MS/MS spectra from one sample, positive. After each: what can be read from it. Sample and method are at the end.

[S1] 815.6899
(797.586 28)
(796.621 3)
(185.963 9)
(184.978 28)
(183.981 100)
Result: Best ion formula, uncertain: C47H94N2O6P+. The selected precursor is its M+2 isotope peak. It comes off at 1385 s.

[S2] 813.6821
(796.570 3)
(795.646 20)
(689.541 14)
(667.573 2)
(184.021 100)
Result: The ion is C47H94N2O6P+. A better scan would help confirm this. Some main peaks are unassigned, so the spectrum may be mixed. It comes off at 1376 s.

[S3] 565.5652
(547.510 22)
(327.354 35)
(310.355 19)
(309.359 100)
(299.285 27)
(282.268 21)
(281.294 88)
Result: The ion is C36H73N2O2+. A better scan would help confirm this. Some main peaks are unassigned, so the spectrum may be mixed. It comes off at 1369 s.

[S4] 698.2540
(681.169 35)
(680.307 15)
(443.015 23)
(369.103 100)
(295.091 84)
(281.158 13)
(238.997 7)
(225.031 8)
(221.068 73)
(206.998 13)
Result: Likely siloxane background ion. A better scan would help confirm this. It comes off at 1382 s.

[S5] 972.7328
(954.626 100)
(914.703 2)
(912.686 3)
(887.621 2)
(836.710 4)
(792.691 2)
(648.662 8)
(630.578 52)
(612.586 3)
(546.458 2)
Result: The ion is C54H102NO13+. A better scan would help confirm this. Some main peaks are unassigned, so the spectrum may be mixed. It comes off at 1378 s.

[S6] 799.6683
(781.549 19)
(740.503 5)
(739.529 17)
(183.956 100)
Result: Best ion formula, uncertain: C46H92N2O6P+. A better scan would help confirm this. It comes off at 1383 s.

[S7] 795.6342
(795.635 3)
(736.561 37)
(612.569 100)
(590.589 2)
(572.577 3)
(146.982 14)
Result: Likely formula C44H89N2O6P ([M+Na]+, ion C44H89N2NaO6P+). It comes off at 1360 s.
Annotated peaks: 795.635: C44H89N2NaO6P+ precursor | 736.561: C41H80NNaO6P+ | 612.569: C39H75NNaO2+ | 146.982: C2H5NaO4P+

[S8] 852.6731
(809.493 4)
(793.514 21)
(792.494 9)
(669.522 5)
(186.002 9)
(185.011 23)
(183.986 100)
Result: Best ion formula, uncertain: C50H93NO7P+. The selected precursor is its M+2 isotope peak. It comes off at 1373 s.

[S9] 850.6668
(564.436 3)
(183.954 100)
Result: Best ion formula, uncertain: C50H93NO7P+. It comes off at 1370 s.

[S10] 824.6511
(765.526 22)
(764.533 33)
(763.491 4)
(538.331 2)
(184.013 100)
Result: Best ion formula, uncertain: C48H91NO7P+. A better scan would help confirm this. It comes off at 1373 s.

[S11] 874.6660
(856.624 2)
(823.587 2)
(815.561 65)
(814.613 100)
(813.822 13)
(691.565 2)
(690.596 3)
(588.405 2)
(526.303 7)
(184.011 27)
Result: Best ion formula, uncertain: C52H93NO7P+. A better scan would help confirm this. Some main peaks are unassigned, so the spectrum may be mixed. It comes off at 1371 s.

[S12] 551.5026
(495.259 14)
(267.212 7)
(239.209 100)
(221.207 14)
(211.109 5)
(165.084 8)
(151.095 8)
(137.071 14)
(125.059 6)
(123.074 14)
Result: The ion is C35H67O4+. A better scan would help confirm this. Some main peaks are unassigned, so the spectrum may be mixed. It comes off at 1386 s.

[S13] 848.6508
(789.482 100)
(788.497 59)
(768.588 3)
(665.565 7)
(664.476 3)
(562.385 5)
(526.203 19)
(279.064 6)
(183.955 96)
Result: Best ion formula, uncertain: C50H91NO7P+. A better scan would help confirm this. Some main peaks are unassigned, so the spectrum may be mixed. It comes off at 1363 s.

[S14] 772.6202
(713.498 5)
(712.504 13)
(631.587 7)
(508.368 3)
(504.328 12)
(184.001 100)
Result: A weak lead: PC O-36:2, C44H86NO7P, [M+H]+. A better scan would help confirm this. It comes off at 1361 s.
Annotated peaks: 184.001: C3H7NO6P+

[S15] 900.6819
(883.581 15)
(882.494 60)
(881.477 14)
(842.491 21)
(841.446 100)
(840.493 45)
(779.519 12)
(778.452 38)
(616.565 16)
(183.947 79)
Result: Best ion formula, uncertain: C54H95NO7P+. A better scan would help confirm this. Some main peaks are unassigned, so the spectrum may be mixed. It comes off at 1366 s.

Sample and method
Mass spectrometer: LTQ Velos ETD
Study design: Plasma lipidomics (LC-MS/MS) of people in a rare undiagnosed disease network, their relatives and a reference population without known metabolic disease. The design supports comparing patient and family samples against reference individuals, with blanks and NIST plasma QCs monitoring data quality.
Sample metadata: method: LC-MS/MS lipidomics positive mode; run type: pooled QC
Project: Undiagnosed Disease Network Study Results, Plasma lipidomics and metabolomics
